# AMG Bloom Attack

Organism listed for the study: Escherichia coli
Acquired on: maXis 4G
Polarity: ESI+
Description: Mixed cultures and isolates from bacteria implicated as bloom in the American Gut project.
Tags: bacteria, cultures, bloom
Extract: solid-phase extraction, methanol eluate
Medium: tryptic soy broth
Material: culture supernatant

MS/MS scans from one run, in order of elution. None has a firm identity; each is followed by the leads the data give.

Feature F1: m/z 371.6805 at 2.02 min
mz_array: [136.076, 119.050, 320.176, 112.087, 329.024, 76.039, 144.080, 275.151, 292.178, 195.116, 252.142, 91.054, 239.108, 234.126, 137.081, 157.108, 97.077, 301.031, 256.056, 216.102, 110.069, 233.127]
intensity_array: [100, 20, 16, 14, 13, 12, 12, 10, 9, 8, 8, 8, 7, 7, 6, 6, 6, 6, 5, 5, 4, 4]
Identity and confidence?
By mass alone: 97.077 C5H9N2+, 76.039 C2H6NO2+.

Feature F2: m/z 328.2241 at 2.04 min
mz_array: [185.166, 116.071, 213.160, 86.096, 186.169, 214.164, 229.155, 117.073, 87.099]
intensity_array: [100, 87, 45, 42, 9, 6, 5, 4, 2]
ann: ["C10H21N2O+", "C5H10NO2+", "C11H21N2O2+", "C5H12N+", null, null, "C11H21N2O3+ (loss of C5H9NO)", null, null]
Identity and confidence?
Tentatively Leu-Val-Pro, CC(C)CC(N)C(=O)NC(C(=O)N1CCCC1C(=O)O)C(C)C or a related isomer (C16H29N3O4, [M+H]+). Class: Carboxylic acids and derivatives. Confidence 0.52.
Ranked candidates for C16H29N3O4 [M+H]+: 10% Ile-Val-Pro, CCC(C)C(N)C(=O)NC(C(=O)N1CCCC1C(=O)O)C(C)C; 8% Val-Ile-Pro, CCC(C)C(NC(=O)C(N)C(C)C)C(=O)N1CCCC1C(=O)O; 6% Leu-Val-Pro, CC(C)CC(N)C(=O)NC(C(=O)N1CCCC1C(=O)O)C(C)C; 4% Val-Leu-Pro, CC(C)CC(NC(=O)C(N)C(C)C)C(=O)N1CCCC1C(=O)O; 72% not listed

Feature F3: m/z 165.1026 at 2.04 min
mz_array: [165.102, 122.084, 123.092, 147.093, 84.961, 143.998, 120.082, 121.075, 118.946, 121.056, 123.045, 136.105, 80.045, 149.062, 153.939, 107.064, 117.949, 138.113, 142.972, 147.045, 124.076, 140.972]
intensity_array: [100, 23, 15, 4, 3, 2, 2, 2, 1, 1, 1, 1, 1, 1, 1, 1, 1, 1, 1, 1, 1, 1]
ann: ["precursor", null, "C7H11N2+ (loss of C2H2O)", "C9H11N2+ (loss of H2O)", null, null, "C8H10N+ (loss of CH3NO)", "C7H9N2+ (loss of C2H4O)", null, null, null, null, null, null, null, null, null, null, null, null, null, null]
Identity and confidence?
Ion C9H13N2O+, likely [M+H]+ of C9H12N2O; structure open. A better scan would help confirm this. Confidence 0.91.

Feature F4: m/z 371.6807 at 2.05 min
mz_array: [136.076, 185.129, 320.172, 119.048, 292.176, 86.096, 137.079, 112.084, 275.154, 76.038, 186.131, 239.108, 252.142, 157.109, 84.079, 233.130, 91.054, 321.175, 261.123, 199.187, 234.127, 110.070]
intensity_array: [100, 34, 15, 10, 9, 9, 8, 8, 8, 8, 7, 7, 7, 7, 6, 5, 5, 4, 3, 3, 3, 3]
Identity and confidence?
By mass alone: 86.096 C5H12N+, 84.079 C5H10N+, 76.038 C2H6NO2+.

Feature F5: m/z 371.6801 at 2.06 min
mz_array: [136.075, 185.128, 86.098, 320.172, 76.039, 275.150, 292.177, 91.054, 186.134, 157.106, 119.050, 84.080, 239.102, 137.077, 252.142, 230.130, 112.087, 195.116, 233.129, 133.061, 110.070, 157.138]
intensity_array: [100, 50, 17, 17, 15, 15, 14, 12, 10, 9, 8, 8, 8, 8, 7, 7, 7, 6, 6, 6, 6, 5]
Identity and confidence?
By mass alone: 86.098 C5H12N+, 84.080 C5H10N+, 76.039 C2H6NO2+.

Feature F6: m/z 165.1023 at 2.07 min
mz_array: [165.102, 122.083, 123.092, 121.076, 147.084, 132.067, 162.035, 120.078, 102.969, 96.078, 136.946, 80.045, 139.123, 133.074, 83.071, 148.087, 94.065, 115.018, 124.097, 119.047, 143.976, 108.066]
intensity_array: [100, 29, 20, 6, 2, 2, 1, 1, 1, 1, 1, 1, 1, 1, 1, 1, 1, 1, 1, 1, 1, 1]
ann: ["precursor", null, "C7H11N2+ (loss of C2H2O)", "C7H9N2+ (loss of C2H4O)", null, null, null, null, null, null, null, null, null, null, null, null, null, null, null, null, null, null]
Best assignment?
Ion C9H13N2O+, likely [M+H]+ of C9H12N2O; structure open. A better scan would help confirm this. Confidence 0.91.

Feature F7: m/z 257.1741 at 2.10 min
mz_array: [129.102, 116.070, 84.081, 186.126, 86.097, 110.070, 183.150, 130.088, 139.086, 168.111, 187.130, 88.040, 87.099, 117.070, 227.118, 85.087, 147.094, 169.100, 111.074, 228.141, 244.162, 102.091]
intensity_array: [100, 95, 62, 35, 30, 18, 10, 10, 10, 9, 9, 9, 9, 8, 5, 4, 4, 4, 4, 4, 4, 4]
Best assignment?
By mass alone: 86.097 C5H12N+, 84.081 C5H10N+.

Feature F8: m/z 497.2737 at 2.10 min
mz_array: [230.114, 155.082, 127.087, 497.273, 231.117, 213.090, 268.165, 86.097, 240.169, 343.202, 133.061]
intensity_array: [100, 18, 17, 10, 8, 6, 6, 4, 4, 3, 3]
ann: ["C9H16N3O4+", "C7H11N2O2+", "C6H11N2O+", "precursor", null, null, "C13H22N3O3+", "C5H12N+", null, null, null]
Best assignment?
Tentatively CCC(C)C(NC(=O)C1CCCN1C(=O)CN)C(=O)N1CCCC1C(=O)NC(CC(N)=O)C(=O)O or a related isomer (C22H36N6O7, [M+H]+). Class: Polypeptides. Confidence 0.52.
Ranked candidates for C22H36N6O7 [M+H]+: 30% CCC(C)C(NC(=O)C1CCCN1C(=O)CN)C(=O)N1CCCC1C(=O)NC(CC(N)=O)C(=O)O; 10% CC(C)CC(NC(=O)C1CCCN1C(=O)CN)C(=O)N1CCCC1C(=O)NC(CC(N)=O)C(=O)O (in silico); 60% not listed

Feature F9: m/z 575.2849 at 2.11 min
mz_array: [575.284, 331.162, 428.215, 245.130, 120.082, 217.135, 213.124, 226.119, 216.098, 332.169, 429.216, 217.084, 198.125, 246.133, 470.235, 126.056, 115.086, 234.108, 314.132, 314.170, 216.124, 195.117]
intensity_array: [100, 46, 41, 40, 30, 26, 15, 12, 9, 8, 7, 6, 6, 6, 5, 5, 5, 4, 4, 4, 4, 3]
ann: ["precursor", null, null, null, "C8H10N+", "C13H17N2O+", "C10H17N2O3+", "C10H16N3O3+", "C8H14N3O4+", null, null, null, null, null, null, "C6H8NO2+", "C5H11N2O+", "C8H16N3O5+", null, null, null, "C15H15+"]
What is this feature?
[M+H]+ of C27H38N6O8; probably NC(=O)CCC(NC(=O)C1CCCN1C(=O)C1CCCN1C(=O)C(N)Cc1ccccc1)C(=O)NC(CO)C(=O)O or a near isomer. Class: Polypeptides. Confidence 0.75.
Ranked candidates for C27H38N6O8 [M+H]+: 75% NC(=O)CCC(NC(=O)C1CCCN1C(=O)C1CCCN1C(=O)C(N)Cc1ccccc1)C(=O)NC(CO)C(=O)O; 25% not listed

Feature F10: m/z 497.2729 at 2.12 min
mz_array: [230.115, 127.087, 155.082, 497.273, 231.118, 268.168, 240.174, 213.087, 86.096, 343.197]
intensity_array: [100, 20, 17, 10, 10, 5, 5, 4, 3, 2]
ann: ["C9H16N3O4+", "C6H11N2O+", "C7H11N2O2+", "precursor", null, null, "C17H22N+", null, null, null]
What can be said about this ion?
Tentatively CCC(C)C(NC(=O)C1CCCN1C(=O)CN)C(=O)N1CCCC1C(=O)NC(CC(N)=O)C(=O)O or a related isomer (C22H36N6O7, [M+H]+). Confidence 0.52.
Ranked candidates for C22H36N6O7 [M+H]+: 30% CCC(C)C(NC(=O)C1CCCN1C(=O)CN)C(=O)N1CCCC1C(=O)NC(CC(N)=O)C(=O)O; 10% CC(C)CC(NC(=O)C1CCCN1C(=O)CN)C(=O)N1CCCC1C(=O)NC(CC(N)=O)C(=O)O (in silico); 60% not listed

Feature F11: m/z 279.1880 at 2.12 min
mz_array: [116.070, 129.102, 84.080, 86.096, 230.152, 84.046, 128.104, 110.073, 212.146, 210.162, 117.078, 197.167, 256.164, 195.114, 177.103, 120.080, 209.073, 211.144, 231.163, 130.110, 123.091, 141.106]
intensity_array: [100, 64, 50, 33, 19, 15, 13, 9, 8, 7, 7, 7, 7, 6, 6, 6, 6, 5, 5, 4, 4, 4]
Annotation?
By mass alone: 86.096 C5H12N+, 84.080 C5H10N+.

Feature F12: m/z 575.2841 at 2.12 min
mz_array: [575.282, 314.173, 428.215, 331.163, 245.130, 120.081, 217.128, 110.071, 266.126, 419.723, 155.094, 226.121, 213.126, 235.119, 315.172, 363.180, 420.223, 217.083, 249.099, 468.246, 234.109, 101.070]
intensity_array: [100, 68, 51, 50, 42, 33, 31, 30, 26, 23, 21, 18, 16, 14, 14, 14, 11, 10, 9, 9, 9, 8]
ann: ["precursor", null, null, null, null, "C8H10N+", "C8H17N4O3+", "C5H8N3+", null, null, null, null, null, null, null, null, "C20H30N5O5+", null, null, null, "C8H16N3O5+", "C4H9N2O+"]
Identity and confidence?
[M+H]+ of C27H38N6O8; probably NC(=O)CCC(NC(=O)C1CCCN1C(=O)C1CCCN1C(=O)C(N)Cc1ccccc1)C(=O)NC(CO)C(=O)O or a near isomer. Class: Polypeptides. Confidence 0.74.
Ranked candidates for C27H38N6O8 [M+H]+: 74% NC(=O)CCC(NC(=O)C1CCCN1C(=O)C1CCCN1C(=O)C(N)Cc1ccccc1)C(=O)NC(CO)C(=O)O; 26% not listed

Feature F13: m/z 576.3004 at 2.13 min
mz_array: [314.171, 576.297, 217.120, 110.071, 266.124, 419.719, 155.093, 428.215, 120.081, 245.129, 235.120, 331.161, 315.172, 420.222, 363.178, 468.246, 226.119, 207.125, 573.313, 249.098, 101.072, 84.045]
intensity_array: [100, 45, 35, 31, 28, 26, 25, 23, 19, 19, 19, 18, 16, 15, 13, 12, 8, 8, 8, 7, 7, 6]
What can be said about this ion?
By mass alone: 101.072 C4H9N2O+, 84.045 C4H6NO+.

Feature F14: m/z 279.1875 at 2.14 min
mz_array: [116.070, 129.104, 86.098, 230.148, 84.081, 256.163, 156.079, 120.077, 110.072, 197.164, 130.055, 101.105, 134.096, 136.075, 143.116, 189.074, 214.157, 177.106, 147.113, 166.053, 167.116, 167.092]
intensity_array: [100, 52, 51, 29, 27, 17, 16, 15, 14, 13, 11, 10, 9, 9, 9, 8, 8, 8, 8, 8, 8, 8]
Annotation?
By mass alone: 129.104 C6H13N2O+, 116.070 C5H10NO2+, 86.098 C5H12N+, 84.081 C5H10N+.

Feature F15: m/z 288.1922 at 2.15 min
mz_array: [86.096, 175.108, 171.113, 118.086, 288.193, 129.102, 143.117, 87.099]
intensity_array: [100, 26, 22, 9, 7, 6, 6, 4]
ann: ["C5H12N+", "C7H15N2O3+", "C8H15N2O2+", "C5H12NO2+", "precursor", "C6H13N2O+", "C7H15N2O+", null]
What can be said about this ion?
Tentatively Ile-Gly-Val, CCC(C)C(N)C(=O)NCC(=O)NC(C(=O)O)C(C)C or a related isomer (C13H25N3O4, [M+H]+). Class: Polypeptides. Confidence 0.56.
Ranked candidates for C13H25N3O4 [M+H]+: 56% Ile-Gly-Val, CCC(C)C(N)C(=O)NCC(=O)NC(C(=O)O)C(C)C; 6% Leu-Gly-Val, CC(C)CC(N)C(=O)NCC(=O)NC(C(=O)O)C(C)C; 38% not listed

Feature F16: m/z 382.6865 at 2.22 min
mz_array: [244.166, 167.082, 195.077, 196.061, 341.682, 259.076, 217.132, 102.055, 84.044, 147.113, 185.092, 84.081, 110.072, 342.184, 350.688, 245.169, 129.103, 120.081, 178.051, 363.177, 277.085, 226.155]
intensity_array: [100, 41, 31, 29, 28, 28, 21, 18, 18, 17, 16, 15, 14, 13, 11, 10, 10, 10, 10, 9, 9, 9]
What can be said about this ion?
By mass alone: 102.055 C4H8NO2+, 84.081 C5H10N+.

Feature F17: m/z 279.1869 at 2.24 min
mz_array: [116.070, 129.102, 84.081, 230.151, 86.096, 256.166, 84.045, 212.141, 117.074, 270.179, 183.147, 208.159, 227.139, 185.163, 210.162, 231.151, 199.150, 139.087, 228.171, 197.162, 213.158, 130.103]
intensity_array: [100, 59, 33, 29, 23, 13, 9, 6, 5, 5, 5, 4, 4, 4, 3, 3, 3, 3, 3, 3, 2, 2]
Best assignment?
By mass alone: 116.070 C5H10NO2+, 86.096 C5H12N+, 84.081 C5H10N+.

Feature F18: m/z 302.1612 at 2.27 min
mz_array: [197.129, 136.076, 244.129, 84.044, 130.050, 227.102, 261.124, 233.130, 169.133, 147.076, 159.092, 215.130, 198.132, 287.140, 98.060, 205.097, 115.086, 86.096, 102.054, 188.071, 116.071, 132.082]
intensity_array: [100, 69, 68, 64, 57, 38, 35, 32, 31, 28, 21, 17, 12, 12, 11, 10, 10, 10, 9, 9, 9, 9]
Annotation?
By mass alone: 116.071 C5H10NO2+, 115.086 C5H11N2O+, 102.054 C4H8NO2+, 86.096 C5H12N+.

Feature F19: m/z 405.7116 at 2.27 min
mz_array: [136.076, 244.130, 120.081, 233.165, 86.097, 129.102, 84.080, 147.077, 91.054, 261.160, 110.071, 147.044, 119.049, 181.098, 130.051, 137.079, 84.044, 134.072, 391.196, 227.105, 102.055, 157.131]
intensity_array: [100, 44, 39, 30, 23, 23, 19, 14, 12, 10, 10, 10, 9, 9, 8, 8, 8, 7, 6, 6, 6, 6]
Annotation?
By mass alone: 102.055 C4H8NO2+, 91.054 C7H7+, 86.097 C5H12N+, 84.080 C5H10N+.

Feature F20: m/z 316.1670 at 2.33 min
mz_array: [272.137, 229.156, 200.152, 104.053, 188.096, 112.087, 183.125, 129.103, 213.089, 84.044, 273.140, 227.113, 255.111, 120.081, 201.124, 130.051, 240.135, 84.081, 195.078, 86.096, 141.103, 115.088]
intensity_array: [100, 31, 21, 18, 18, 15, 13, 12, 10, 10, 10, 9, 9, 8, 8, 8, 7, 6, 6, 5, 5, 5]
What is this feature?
By mass alone: 120.081 C8H10N+, 115.088 C5H11N2O+, 86.096 C5H12N+, 84.081 C5H10N+. Tentative formulas, best first: C17H22N3O3+, score 0.17.

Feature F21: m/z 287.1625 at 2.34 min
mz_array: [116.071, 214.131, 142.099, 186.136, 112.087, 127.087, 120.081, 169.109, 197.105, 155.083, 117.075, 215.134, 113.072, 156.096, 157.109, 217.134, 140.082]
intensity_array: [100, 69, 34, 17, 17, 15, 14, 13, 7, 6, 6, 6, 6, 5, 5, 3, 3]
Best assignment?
By mass alone: 120.081 C8H10N+, 116.071 C5H10NO2+, 113.072 C5H9N2O+.

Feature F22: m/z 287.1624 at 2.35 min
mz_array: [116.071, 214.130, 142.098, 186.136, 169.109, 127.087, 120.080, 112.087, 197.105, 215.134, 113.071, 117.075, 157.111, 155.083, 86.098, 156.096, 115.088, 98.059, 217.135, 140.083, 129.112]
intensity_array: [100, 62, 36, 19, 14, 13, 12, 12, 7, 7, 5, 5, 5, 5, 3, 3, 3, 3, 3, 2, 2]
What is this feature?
By mass alone: 116.071 C5H10NO2+, 113.071 C5H9N2O+.
